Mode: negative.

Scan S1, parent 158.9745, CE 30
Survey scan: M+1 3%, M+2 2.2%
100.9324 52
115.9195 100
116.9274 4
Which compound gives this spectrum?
Reads as inorganic or metal-containing ion. Confidence 0.80. Retention 10.6 min.

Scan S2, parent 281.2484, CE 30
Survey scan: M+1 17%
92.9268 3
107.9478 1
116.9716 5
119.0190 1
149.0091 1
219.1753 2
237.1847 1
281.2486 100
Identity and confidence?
Reads as inorganic or metal-containing ion. This scan alone may not settle the call. Confidence 0.78. Retention 10.6 min.

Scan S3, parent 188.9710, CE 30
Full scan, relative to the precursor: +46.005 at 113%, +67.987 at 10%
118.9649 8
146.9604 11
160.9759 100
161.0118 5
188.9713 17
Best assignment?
Reads as inorganic or metal-containing ion. Confidence 0.80. Retention 10.7 min.

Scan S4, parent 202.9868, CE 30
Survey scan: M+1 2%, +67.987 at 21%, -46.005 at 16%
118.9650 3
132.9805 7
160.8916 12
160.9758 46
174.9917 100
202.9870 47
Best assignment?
Mass differences fit CO to 174.9917, C2H2O to 160.9758. Candidate ion formulas, none certain: C5H4N2O5P- (80% of fragment height). Under C5H4N2O5P-: main product ions: 174.9917 C4H4N2O4P-, 160.9758 C3H2N2O4P-, 132.9805 C2H2N2O3P-. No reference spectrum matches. Retention 10.7 min.

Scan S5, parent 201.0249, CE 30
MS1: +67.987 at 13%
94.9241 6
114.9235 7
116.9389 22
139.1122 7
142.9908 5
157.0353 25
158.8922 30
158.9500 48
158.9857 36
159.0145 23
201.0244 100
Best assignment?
Reads as inorganic or metal-containing ion. Confidence 0.80. Retention 10.7 min.

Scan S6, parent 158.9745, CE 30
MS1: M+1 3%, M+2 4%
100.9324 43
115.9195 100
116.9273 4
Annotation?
Reads as inorganic or metal-containing ion. Confidence 0.80. Retention 10.7 min.

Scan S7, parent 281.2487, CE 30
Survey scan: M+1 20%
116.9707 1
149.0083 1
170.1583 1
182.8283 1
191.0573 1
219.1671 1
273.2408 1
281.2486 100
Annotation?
Reads as inorganic or metal-containing ion. This scan alone may not settle the call. Confidence 0.78. Retention 10.7 min.

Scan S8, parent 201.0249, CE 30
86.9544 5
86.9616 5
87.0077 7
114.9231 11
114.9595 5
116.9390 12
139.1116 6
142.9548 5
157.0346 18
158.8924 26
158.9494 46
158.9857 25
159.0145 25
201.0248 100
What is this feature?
Reads as inorganic or metal-containing ion. Confidence 0.80. Retention 10.7 min.

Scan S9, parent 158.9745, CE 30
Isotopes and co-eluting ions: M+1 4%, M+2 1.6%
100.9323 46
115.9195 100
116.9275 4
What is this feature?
Reads as inorganic or metal-containing ion. Confidence 0.80. Retention 10.7 min.

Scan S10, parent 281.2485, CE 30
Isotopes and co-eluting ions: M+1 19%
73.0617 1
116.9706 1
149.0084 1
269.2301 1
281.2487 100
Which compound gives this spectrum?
Reads as inorganic or metal-containing ion. This scan alone may not settle the call. Confidence 0.78. Retention 10.7 min.

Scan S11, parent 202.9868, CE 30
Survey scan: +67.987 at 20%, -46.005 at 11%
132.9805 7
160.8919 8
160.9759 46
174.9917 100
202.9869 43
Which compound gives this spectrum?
Mass differences fit CO to 174.9917, C2H2O to 160.9759. Candidate ion formulas, none certain: C6H4ClN2O4- (84% of fragment height); C5H4N2O5P- (84% of fragment height). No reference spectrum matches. Retention 10.7 min.

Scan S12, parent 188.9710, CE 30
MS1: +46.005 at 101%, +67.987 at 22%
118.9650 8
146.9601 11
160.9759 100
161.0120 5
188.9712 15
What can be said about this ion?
Reads as inorganic or metal-containing ion. Confidence 0.80. Retention 10.7 min.

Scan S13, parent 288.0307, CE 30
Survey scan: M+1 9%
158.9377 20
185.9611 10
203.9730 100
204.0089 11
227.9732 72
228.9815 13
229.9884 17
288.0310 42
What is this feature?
Reads as inorganic or metal-containing ion. Confidence 0.80. Retention 10.7 min.

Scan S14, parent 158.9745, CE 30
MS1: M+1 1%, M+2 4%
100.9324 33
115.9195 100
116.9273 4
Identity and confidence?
Reads as inorganic or metal-containing ion. Confidence 0.80. Retention 10.8 min.

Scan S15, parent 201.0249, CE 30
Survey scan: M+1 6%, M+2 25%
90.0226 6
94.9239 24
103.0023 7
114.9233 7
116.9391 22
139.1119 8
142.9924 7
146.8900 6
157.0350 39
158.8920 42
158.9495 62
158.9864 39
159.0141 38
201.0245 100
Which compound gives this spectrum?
Reads as inorganic or metal-containing ion. Confidence 0.80. Retention 10.8 min.

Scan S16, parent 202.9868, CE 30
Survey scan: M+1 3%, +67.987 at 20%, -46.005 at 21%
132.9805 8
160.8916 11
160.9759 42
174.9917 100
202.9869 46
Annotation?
Mass differences fit CO to 174.9917, C2H2O to 160.9759. Candidate ion formulas, none certain: C5H4N2O5P- (74% of fragment height). Under C5H4N2O5P-: peaks explained: 174.9917 C4H4N2O4P-, 160.9759 C3H2N2O4P-, 132.9805 C2H2N2O3P-. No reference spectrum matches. Retention 10.8 min.

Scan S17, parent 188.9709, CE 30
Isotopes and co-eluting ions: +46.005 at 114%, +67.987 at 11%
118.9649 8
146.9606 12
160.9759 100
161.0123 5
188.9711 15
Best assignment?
Reads as inorganic or metal-containing ion. Confidence 0.80. Retention 10.8 min.

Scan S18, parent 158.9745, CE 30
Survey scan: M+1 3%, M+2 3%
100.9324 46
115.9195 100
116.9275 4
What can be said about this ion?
Reads as inorganic or metal-containing ion. Confidence 0.80. Retention 10.8 min.

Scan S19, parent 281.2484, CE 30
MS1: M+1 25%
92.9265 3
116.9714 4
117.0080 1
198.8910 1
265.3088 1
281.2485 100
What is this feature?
Reads as inorganic or metal-containing ion. This scan alone may not settle the call. Confidence 0.78. Retention 10.8 min.

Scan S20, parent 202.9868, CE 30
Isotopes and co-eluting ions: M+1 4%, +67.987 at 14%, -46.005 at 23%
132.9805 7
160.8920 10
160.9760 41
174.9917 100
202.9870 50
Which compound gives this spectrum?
Mass differences fit CO to 174.9917, C2H2O to 160.9760. Candidate ion formulas, none certain: C5H4N2O5P- (79% of fragment height). Under C5H4N2O5P-: peaks explained: 174.9917 C4H4N2O4P-, 160.9760 C3H2N2O4P-, 132.9805 C2H2N2O3P-. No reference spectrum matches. Retention 10.8 min.

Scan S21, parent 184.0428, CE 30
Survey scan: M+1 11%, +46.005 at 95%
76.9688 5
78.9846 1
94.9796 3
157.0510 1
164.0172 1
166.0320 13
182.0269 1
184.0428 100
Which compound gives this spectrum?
Mass differences fit H2O to 166.0320. Formula: undetermined. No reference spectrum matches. Retention 10.8 min.

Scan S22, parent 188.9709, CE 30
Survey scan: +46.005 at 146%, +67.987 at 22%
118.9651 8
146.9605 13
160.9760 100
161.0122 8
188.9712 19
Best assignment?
Reads as inorganic or metal-containing ion. Confidence 0.80. Retention 10.8 min.

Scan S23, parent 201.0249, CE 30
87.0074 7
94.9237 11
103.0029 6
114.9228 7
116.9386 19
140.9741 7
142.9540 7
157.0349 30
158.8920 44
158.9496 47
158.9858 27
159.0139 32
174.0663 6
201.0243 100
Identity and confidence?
Reads as inorganic or metal-containing ion. Confidence 0.80. Retention 10.8 min.

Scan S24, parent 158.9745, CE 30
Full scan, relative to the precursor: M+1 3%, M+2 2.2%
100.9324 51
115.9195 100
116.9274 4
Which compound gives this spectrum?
Reads as inorganic or metal-containing ion. Confidence 0.80. Retention 10.8 min.

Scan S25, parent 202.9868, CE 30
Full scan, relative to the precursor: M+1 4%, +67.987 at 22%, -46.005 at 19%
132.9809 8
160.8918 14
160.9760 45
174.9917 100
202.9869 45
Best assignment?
Mass differences fit CO to 174.9917, C2H2O to 160.9760. Candidate ion formulas, none certain: C5H4N2O5P- (72% of fragment height). Under C5H4N2O5P-: peaks explained: 174.9917 C4H4N2O4P-, 160.9760 C3H2N2O4P-, 132.9809 C2H2N2O3P-. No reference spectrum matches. Retention 10.9 min.

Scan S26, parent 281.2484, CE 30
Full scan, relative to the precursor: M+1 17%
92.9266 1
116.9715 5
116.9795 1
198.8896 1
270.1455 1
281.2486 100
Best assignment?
Reads as inorganic or metal-containing ion. This scan alone may not settle the call. Confidence 0.78. Retention 10.9 min.

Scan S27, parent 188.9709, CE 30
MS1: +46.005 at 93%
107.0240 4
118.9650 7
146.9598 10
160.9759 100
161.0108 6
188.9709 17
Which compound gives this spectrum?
Reads as inorganic or metal-containing ion. Confidence 0.80. Retention 10.9 min.

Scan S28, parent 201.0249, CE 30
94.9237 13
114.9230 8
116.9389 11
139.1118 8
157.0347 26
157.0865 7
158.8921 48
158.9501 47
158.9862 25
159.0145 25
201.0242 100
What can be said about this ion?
Reads as inorganic or metal-containing ion. Confidence 0.80. Retention 10.9 min.

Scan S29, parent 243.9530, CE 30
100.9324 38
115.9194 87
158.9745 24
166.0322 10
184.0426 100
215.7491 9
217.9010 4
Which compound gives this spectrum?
Reads as inorganic or metal-containing ion. Confidence 0.80. The spectrum may be mixed. Retention 10.9 min.

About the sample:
Organism: Homo sapiens
Acquired on: Thermo Q Exactive HF hybrid Orbitrap
Study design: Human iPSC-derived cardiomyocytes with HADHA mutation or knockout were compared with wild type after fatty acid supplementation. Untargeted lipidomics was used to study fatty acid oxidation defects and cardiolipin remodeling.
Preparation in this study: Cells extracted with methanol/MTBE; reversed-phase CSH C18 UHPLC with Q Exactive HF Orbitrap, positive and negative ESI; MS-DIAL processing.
Treatment: fatty acid supplementation
Time: 6 days
Method: reversed phase C18, negative mode
Genotype: HADHA mutant
Mass range: lowmz
Material: iPSC-derived cardiomyocytes
Title: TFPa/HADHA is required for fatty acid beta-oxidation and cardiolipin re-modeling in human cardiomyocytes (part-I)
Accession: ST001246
